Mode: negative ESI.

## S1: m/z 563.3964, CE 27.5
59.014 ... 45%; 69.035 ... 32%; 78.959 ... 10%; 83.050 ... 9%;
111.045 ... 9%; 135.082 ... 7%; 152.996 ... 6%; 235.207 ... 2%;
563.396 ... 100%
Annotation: Low-mass fragments fit 135.082 C9H11O-, 83.050 C5H7O-, 69.035 C4H5O-, 59.014 C2H3O2-.

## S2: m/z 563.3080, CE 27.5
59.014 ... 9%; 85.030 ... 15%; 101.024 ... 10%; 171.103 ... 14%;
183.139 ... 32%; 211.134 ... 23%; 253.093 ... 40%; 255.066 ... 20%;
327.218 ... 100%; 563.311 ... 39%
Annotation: Tentatively the lipid MGMG 18:2;O3 (C27H48O12, [M-H]-).
Fragment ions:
59.014 C2H3O2-
85.030 C4H5O2-
101.024 C4H5O3-
171.103 C9H15O3-
183.139 C11H19O2-
211.134 C12H19O3-
253.093 C9H17O8-
255.066 C15H11O4-
327.218 C18H31O5-
563.311 C27H47O12- precursor

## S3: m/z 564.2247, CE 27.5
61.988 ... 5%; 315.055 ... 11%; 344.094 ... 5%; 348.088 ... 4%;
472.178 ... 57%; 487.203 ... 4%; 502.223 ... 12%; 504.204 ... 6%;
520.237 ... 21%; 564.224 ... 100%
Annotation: Precursor loses CO2 to 520.237, C2H4O2 to 504.204.

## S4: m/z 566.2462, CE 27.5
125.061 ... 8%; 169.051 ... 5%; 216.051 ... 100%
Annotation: Unassigned.

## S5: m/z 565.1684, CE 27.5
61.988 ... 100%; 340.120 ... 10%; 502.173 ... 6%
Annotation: Tentative formulas, best first: C25H29N2O13- (100% of fragment height).

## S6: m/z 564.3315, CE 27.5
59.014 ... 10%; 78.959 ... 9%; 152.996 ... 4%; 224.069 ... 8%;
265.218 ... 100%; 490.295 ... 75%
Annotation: Tentatively the lipid LPC 17:2 (C25H48NO7P, [M+CH3COO]-).
Fragment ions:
59.014 C2H3O2-
78.959 O3P-
152.996 C3H6O5P-
224.069 C7H15NO5P-
265.218 C17H29O2-
490.295 C24H45NO7P- (C3H6O2 lost)

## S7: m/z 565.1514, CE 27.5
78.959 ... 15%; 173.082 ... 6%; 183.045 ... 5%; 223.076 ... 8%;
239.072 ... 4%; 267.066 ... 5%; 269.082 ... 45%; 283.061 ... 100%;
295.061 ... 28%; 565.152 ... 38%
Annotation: Tentative formulas, best first: C19H34O17P- (100% of fragment height).

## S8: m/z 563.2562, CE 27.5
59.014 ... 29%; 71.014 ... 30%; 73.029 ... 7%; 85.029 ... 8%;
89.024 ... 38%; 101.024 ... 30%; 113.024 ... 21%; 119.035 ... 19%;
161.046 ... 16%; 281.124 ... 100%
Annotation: Possibly a dimer of the ion at 281.124. Tentative formulas, best first: C22H43O16- (90% of fragment height); C23H39N4O12- (94% of fragment height). If right, neutral C21H42O14, [M+HCOO]-. If C22H43O16-: assigned ions: 281.124 C11H21O8-, 161.046 C6H9O5-, 119.035 C4H7O4-, 113.024 C5H5O3-, 101.024 C4H5O3-, 89.024 C3H5O3-, 85.029 C4H5O2-, 73.029 C3H5O2-, 71.014 C3H3O2-, 59.014 C2H3O2-.

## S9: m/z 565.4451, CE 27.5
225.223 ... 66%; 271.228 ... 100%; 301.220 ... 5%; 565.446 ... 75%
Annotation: Tentative formulas, best first: C34H61O6- (83% of fragment height).

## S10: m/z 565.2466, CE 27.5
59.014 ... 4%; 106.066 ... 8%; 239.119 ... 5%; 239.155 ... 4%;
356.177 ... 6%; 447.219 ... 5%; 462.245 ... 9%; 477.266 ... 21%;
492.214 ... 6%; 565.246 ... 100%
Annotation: Tentative composition C33H33N4O5-. Likely class: Tetrapyrroles and derivatives.
Fragment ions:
59.014 C2H3O2-
106.066 C7H8N-
239.119 C15H15N2O-
239.155 C16H19N2-
356.177 C23H22N3O-
462.245 C32H32NO2-
477.266 C31H33N4O- (C2O4 lost)
565.246 C33H33N4O5- precursor

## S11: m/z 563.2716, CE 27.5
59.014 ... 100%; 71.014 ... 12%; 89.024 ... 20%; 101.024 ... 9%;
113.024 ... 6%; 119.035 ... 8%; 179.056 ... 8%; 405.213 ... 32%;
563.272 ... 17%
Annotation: Tentative composition C26H43O13-.
Fragment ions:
59.014 C2H3O2-
71.014 C3H3O2-
89.024 C3H5O3-
101.024 C4H5O3-
113.024 C5H5O3-
119.035 C4H7O4-
179.056 C6H11O6-
405.213 C19H33O9-
563.272 C26H43O13- precursor

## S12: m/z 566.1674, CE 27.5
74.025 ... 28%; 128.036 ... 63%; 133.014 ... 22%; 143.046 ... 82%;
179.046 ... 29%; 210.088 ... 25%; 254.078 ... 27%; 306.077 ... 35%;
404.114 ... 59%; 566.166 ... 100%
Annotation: Precursor loses C6H10O5 to 404.114. Low-mass fragments fit 143.046 C5H7N2O3-, 128.036 C5H6NO3-, 74.025 C2H4NO2-. Commonly read as 74.025 (glycinate), though other structures fit. Tentative formulas, best first: C30H24N5O7- (95% of fragment height).

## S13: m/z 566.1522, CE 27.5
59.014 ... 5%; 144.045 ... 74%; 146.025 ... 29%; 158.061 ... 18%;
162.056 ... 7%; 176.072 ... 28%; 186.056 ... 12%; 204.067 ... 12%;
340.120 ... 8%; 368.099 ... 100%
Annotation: Tentative formulas, best first: C25H28NO14- (100% of fragment height). If right, neutral C25H29NO14, [M-H]-. If C25H28NO14-: fragments: 368.099 C16H18NO9-, 340.120 C19H18NO5-, 204.067 C11H10NO3-, 186.056 C11H8NO2-, 176.072 C10H10NO2-, 162.056 C9H8NO2-, 158.061 C10H8NO-, 144.045 C9H6NO-, 59.014 C2H3O2-.

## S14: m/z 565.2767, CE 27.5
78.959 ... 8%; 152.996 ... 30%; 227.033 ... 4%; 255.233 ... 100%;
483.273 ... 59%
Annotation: Tentative formulas, best first: C26H46O11P- (100% of fragment height).

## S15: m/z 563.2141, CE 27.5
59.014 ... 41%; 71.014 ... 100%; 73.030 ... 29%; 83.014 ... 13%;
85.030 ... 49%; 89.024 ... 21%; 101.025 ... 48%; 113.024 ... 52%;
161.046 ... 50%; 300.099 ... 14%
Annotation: Ion C28H35O12-, likely [M+HCOO]- of C27H34O10; structure open.
Fragment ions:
59.014 C2H3O2-
71.014 C3H3O2-
73.030 C3H5O2-
83.014 C4H3O2-
85.030 C4H5O2-
89.024 C3H5O3-
101.025 C4H5O3-
113.024 C5H5O3-
161.046 C6H9O5-
300.099 C17H16O5-•

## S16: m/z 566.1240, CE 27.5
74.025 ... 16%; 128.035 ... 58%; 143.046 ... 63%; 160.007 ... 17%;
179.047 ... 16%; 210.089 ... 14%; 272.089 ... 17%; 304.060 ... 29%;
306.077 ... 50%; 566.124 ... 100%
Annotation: Low-mass fragments fit 143.046 C5H7N2O3-, 128.035 C5H6NO3-, 74.025 C2H4NO2-. Commonly read as 74.025 (glycinate), though other structures fit. Tentative formulas, best first: C27H24N3O9S- (100% of fragment height).

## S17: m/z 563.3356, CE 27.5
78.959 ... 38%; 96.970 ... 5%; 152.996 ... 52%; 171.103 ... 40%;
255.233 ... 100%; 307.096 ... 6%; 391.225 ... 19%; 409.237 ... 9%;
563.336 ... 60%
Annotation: Likely the lipid PA 25:1;O (C28H53O9P, [M-H]-).
Fragment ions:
78.959 O3P-
96.970 H2O4P-
152.996 C3H6O5P-
171.103 C9H15O3-
255.233 C16H31O2-
307.096 C12H20O7P-
391.225 C19H36O6P-
409.237 C19H38O7P-
563.336 C28H52O9P- precursor

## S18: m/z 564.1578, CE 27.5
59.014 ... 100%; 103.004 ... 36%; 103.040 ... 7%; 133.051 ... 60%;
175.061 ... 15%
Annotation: Low-mass fragments fit 103.040 C4H7O3-, 103.004 C3H3O4-, 59.014 C2H3O2-.

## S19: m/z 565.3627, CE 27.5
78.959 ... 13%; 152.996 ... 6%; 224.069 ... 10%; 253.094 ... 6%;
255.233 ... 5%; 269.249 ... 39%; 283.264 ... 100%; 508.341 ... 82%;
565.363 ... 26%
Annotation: Tentative formulas, best first: C27H54N2O8P- (83% of fragment height). If C27H54N2O8P-: assigned ions: 508.341 C25H51NO7P-, 283.264 C18H35O2-, 269.249 C17H33O2-, 255.233 C16H31O2-, 224.069 C7H15NO5P-, 152.996 C3H6O5P-, 78.959 O3P-.

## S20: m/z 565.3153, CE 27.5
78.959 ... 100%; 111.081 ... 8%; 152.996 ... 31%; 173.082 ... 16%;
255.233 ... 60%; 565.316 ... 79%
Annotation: Tentatively the lipid PA 24:1;O2 (C27H51O10P, [M-H]-).
Fragment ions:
78.959 O3P-
111.081 C7H11O-
152.996 C3H6O5P-
173.082 C8H13O4-
255.233 C16H31O2-
565.316 C27H50O10P- precursor

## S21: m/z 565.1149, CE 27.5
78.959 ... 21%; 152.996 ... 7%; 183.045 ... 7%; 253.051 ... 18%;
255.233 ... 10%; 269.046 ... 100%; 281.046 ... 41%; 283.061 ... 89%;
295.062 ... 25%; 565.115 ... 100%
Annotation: Tentative formulas, best first: C22H30O13PS- (95% of fragment height).

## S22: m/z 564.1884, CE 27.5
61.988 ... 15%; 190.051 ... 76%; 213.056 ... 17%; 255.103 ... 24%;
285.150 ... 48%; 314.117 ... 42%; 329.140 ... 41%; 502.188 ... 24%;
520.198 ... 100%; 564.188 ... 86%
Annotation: Precursor loses CO2 to 520.198. Tentative formulas, best first: C30H30NO10- (98% of fragment height). If C30H30NO10-: assigned ions: 520.198 C29H30NO8-, 502.188 C29H28NO7-, 329.140 C19H21O5-, 285.150 C18H21O3-, 255.103 C16H15O3-, 213.056 C13H9O3-, 190.051 C10H8NO3-.

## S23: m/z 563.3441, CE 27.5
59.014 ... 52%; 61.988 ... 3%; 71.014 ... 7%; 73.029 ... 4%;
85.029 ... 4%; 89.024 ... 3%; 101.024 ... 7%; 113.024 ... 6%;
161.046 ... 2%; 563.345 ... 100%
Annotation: Low-mass fragments fit 113.024 C5H5O3-, 101.024 C4H5O3-, 89.024 C3H5O3-, 85.029 C4H5O2-, 73.029 C3H5O2-, 71.014 C3H3O2-, 59.014 C2H3O2-. Tentative formulas, best first: C29H47N4O7- (91% of fragment height).

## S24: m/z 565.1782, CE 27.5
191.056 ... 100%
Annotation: Tentative composition C23H33O16-.
Fragment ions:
191.056 C7H11O6-

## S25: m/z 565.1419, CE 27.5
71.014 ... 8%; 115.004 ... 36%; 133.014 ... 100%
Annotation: Tentative formulas, best first: C22H29O17- (100% of fragment height); C33H26O7P- (100% of fragment height); C23H25N4O13- (100% of fragment height). If right, neutral C22H30O17, [M-H]-. If C22H29O17-: fragments: 133.014 C4H5O5-, 115.004 C4H3O4-, 71.014 C3H3O2-.

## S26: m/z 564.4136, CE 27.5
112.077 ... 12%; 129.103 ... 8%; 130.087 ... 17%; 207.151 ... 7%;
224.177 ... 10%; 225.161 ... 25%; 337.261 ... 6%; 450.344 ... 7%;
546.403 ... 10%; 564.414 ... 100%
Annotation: Tentative composition C30H54N5O5-.
Fragment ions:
112.077 C6H10NO-
129.103 C6H13N2O-
130.087 C6H12NO2-
207.151 C12H19N2O-
224.177 C12H22N3O-
225.161 C12H21N2O2-
337.261 C18H33N4O2-
450.344 C24H44N5O3-
546.403 C30H52N5O4- (H2O lost)
564.414 C30H54N5O5- precursor

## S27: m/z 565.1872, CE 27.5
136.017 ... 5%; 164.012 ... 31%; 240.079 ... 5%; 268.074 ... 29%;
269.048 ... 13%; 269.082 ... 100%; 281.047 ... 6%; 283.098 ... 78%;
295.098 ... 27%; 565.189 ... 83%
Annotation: Tentative formulas, best first: C22H33N2O15- (98% of fragment height).

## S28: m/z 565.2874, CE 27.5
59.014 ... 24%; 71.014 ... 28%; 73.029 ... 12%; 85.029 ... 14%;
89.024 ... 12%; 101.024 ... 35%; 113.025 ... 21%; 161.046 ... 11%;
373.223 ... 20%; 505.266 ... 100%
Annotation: Ion C26H45O13-, likely [M+CH3COO]- of C24H42O11; structure open.
Fragment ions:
59.014 C2H3O2-
71.014 C3H3O2-
73.029 C3H5O2-
85.029 C4H5O2-
89.024 C3H5O3-
101.024 C4H5O3-
113.025 C5H5O3-
161.046 C6H9O5-
373.223 C19H33O7-
505.266 C24H41O11- (C2H4O2 lost)

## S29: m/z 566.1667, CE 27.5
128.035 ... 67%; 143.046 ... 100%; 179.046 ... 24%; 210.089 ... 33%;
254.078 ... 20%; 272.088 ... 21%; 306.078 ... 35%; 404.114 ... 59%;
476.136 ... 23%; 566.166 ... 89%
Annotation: Precursor loses C6H10O5 to 404.114. Low-mass fragments fit 143.046 C5H7N2O3-, 128.035 C5H6NO3-.

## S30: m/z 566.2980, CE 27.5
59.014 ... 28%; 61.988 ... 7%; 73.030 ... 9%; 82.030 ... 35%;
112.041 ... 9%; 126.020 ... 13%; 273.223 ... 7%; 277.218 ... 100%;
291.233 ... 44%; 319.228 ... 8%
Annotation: Tentative formulas, best first: C29H44NO10- (92% of fragment height). If C29H44NO10-: main product ions: 319.228 C20H31O3-, 291.233 C19H31O2-, 277.218 C18H29O2-, 273.223 C19H29O-, 126.020 C5H4NO3-, 112.041 C5H6NO2-, 82.030 C4H4NO-, 73.030 C3H5O2-, 59.014 C2H3O2-.

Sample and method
Source given for the study: Coptis chinensis
MS platform: Q Exactive
Data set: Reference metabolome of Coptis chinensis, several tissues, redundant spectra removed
